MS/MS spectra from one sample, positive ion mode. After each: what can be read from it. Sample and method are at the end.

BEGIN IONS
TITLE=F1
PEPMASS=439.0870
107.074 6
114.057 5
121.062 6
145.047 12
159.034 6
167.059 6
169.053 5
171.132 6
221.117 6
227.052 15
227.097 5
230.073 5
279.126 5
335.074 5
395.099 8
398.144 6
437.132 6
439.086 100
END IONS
Tentative composition C17H20NaO12+. This ion alone may not settle the call. Eluted at 140 s.

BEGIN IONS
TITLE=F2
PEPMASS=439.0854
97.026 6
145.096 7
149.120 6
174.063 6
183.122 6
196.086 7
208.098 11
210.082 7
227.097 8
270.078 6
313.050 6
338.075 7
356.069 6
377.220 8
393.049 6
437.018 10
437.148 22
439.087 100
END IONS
Composition C17H20NaO12+; not identified further. This ion alone may not settle the call. Eluted at 142 s.

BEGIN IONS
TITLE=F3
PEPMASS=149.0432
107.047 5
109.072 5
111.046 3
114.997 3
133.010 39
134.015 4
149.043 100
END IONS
Tentative composition C5H9O5+. This scan alone may not settle the call. Eluted at 143 s.

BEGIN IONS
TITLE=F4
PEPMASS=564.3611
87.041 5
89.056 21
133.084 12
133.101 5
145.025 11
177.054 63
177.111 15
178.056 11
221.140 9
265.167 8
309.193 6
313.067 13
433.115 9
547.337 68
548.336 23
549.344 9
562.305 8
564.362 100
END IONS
Tentative composition C24H54NO13+. This scan alone may not settle the call. Eluted at 143 s.

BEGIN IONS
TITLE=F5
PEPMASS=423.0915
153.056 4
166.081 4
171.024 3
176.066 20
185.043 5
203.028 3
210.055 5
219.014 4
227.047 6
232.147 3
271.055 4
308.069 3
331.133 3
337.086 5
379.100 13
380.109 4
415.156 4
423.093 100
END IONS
Losses from the precursor: CO2 to 379.100. Tentative formulas, best first: C13H20N4O10P+ (score 0.17, explains 79%). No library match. Eluted at 144 s.

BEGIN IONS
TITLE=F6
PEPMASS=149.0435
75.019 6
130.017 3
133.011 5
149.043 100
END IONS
Tentative composition C4H6N4NaO+. This scan alone may not settle the call. Eluted at 144 s.

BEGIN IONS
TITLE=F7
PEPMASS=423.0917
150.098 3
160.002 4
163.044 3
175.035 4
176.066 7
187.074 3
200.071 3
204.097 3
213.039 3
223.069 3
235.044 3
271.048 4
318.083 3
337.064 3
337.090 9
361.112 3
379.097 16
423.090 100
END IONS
Tentative composition C17H20NaO11+. This scan alone may not settle the call. Eluted at 144 s.

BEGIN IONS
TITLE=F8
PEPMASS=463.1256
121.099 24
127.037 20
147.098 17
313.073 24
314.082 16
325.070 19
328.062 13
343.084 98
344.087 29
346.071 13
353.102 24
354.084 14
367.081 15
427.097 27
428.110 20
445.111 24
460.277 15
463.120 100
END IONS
Tentative composition C22H23O11+. Eluted at 145 s.

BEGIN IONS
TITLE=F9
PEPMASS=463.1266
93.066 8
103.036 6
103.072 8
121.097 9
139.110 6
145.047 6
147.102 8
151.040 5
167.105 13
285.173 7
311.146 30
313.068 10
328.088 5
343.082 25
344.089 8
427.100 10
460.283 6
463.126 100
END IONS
Composition C22H23O11+; not identified further. This scan alone may not settle the call. Eluted at 145 s.

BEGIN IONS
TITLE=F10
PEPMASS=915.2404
103.034 5
127.037 20
145.050 12 C6H9O4+
195.026 3
247.932 7
271.083 8
289.090 17 C12H17O8+
303.050 100 C15H11O7+
304.052 16
305.053 3
307.102 6 C12H19O9+
423.094 3
433.136 4 C18H25O12+
451.131 3
463.109 3
753.194 14
754.190 6
789.988 6
END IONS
C39H47O25+; most likely C39H46O25 as [M+H]+. No structure assigned. Eluted at 145 s.

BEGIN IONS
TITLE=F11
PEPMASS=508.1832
160.077 12
162.070 7
188.071 39 C11H10NO2+
189.075 7
192.033 8
207.069 8
210.091 9 C14H12NO+
212.070 20 C13H10NO2+
242.119 41
243.116 15 C19H15+
258.135 7
260.129 41 C15H18NO3+
346.067 8
385.138 7
392.104 9
425.126 7
464.195 10
508.184 100 C24H30NO11+ (precursor)
END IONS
C24H30NO11+; most likely C24H29NO11 as [M+H]+. No structure assigned. This scan alone may not settle the call. Eluted at 146 s.

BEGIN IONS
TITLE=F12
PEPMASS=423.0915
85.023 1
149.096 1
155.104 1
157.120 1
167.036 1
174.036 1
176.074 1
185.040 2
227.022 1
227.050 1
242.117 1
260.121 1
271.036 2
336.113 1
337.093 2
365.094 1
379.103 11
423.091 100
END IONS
Tentative composition C17H20NaO11+. This scan alone may not settle the call. Eluted at 146 s.

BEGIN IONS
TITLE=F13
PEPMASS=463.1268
121.098 19
131.085 10 C10H11+
149.093 16
167.108 11
311.150 24
313.072 38 C17H13O6+ loss of C5H10O5
314.079 14
327.089 8
343.081 82 C18H15O7+ loss of C4H8O4
344.085 13
353.105 11
367.086 20
373.087 9 C19H17O8+ loss of C3H6O3
427.102 12 C22H19O9+ loss of 2 H2O
428.109 18
445.114 27 C22H21O10+ loss of H2O
446.111 10
463.124 100 C22H23O11+ (precursor)
END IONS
Tentative composition C22H23O11+. Likely class: Flavonoids. Eluted at 147 s.

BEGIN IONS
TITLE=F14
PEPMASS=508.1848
119.081 8
133.027 6 C8H5O2+
145.043 9
188.067 22
189.112 6 C9H17O4+
200.072 6
209.096 7 C15H13O+
210.087 6
212.073 16
216.105 7
242.118 74 C15H16NO2+
243.117 14 C19H15+
260.130 33
261.132 13
321.220 7
464.199 6
505.294 7
508.179 100 C24H30NO11+ (precursor)
END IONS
C24H30NO11+; most likely C24H29NO11 as [M+H]+. No structure assigned. This scan alone may not settle the call. Eluted at 147 s.

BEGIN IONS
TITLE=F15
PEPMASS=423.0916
135.078 1
175.044 1
185.043 1
203.028 1
241.033 2
242.111 1
271.038 2
279.109 1
283.055 1 C14H12NaO5+ loss of C3H8O6
305.074 1
322.016 1
337.092 2 C16H17O8+ loss of CH3NaO3
343.085 1
371.069 1
376.082 1
379.101 12 C16H20NaO9+ loss of CO2
380.113 2
423.092 100 C17H20NaO11+ (precursor)
END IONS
C17H20NaO11+; most likely C17H20O11 as [M+Na]+. No structure assigned. This scan alone may not settle the call. Eluted at 148 s.

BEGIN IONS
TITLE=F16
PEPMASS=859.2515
131.045 17
177.056 30 C10H9O3+
207.063 15 C11H11O4+
220.034 16
249.054 18 C16H9O3+
286.001 18
303.089 100 C9H19O11+
345.100 15 C11H21O12+
353.086 17 C16H17O9+
413.088 14
423.093 43
456.126 15
457.206 14 C22H33O10+
459.228 16 C33H31O2+
464.123 14
551.153 14
557.232 17 C30H37O10+
857.360 18
END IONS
Tentative composition C37H47O23+. This scan alone may not settle the call. Eluted at 148 s.

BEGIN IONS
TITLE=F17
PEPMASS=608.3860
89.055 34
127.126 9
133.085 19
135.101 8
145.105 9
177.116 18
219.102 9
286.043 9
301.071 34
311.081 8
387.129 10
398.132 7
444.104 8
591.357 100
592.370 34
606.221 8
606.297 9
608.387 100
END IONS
Tentative composition C26H58NO14+. This scan alone may not settle the call. Eluted at 151 s.

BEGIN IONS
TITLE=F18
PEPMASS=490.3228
89.050 4
103.070 8
133.085 15 C6H13O3+
136.124 3
145.048 4 C6H9O4+
147.102 5 C7H15O3+
207.071 4
221.137 4 C10H21O5+
227.158 4
289.145 4
309.198 4
328.153 4
473.297 51 C21H45O11+ loss of NH3
474.300 12
480.164 4
487.227 6
488.212 6
490.325 100 C21H48NO11+ (precursor)
END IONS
[M+NH4]+ of C21H44O11; best candidate, uncertain: COCCOCCOCCOCCOCCOCCOCCOCCOCCOCCO. This scan alone may not settle the call. Eluted at 152 s.
Ranked candidates for C21H44O11 [M+NH4]+: COCCOCCOCCOCCOCCOCCOCCOCCOCCOCCO: 0.66 | other: 0.34

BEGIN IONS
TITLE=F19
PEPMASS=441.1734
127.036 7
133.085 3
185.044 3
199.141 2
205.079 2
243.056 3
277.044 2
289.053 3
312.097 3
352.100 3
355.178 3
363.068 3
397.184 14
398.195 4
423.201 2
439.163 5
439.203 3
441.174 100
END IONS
Tentative composition C19H30NaO10+. This scan alone may not settle the call. Eluted at 152 s.

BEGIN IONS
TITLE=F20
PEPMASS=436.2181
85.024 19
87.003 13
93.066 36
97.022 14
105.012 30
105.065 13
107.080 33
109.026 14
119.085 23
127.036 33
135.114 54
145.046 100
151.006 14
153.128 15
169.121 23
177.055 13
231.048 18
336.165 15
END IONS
Tentative composition C19H34NO10+. Some main peaks are unassigned, so the spectrum may be mixed. Eluted at 152 s.

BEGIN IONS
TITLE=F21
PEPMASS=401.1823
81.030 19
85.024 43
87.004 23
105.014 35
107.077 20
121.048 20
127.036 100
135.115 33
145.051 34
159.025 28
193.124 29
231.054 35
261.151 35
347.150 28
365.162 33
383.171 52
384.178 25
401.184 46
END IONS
Tentative composition C19H29O9+. This scan alone may not settle the call. Some main peaks are unassigned, so the spectrum may be mixed. Eluted at 153 s.

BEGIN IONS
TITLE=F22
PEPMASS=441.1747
127.035 2 C4H8NaO3+
135.120 1
160.094 1
185.044 2 C8H9O5+
193.117 2
203.051 1 C6H12NaO6+
207.072 2
271.044 2 C11H11O8+ loss of C8H19NaO2
289.054 4
355.168 4 C16H28NaO7+ loss of C3H2O3
356.169 2
379.165 1
379.197 1
397.184 13 C18H30NaO8+ loss of CO2
398.186 3
423.166 3
439.157 2
441.174 100 C19H30NaO10+ (precursor)
END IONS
Tentative composition C19H30NaO10+. This scan alone may not settle the call. Eluted at 154 s.

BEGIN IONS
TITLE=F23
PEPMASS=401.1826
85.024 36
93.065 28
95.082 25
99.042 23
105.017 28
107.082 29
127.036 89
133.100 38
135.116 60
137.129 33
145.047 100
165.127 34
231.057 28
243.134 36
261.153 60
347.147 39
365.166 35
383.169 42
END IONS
Composition C19H29O9+; not identified further. This scan alone may not settle the call. Some main peaks are unassigned, so the spectrum may be mixed. Eluted at 155 s.

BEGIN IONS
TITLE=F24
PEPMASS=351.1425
85.024 7
117.031 5 C6H6NaO+
125.101 7
126.984 8
127.035 12 C4H8NaO3+
134.994 6
155.141 6 C10H19O+ loss of C6H5NaO6
191.076 8
195.120 6
231.054 9
247.130 77
253.159 7
265.146 14
271.058 6
303.050 5
315.139 5
333.132 7 C16H22NaO6+ loss of H2O
351.143 100 C16H24NaO7+ (precursor)
END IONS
Tentative composition C16H24NaO7+. This scan alone may not settle the call. Eluted at 156 s.

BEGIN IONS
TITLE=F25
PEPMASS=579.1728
85.023 2
271.060 100 C15H11O5+
272.064 18
433.114 66 C21H21O10+ loss of C6H10O4
434.118 16
435.120 3
577.158 4
579.174 18 C27H31O14+ (precursor)
END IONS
[M+H]+ of C27H30O14; a weak lead is Isorhoifolin, CC1OC(OCC2OC(Oc3cc(O)c4c(=O)cc(-c5ccc(O)cc5)oc4c3)C(O)C(O)C2O)C(O)C(O)C1O or something close to it. Eluted at 156 s.
Ranked candidates for C27H30O14 [M+H]+: Isorhoifolin, CC1OC(OCC2OC(Oc3cc(O)c4c(=O)cc(-c5ccc(O)cc5)oc4c3)C(O)C(O)C2O)C(O)C(O)C1O: 0.68 | other: 0.32

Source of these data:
Sample origin: Citrus sinensis
Acquired on: maXis 4G
Run details: extract: ethanol (100%); material: leaf
Data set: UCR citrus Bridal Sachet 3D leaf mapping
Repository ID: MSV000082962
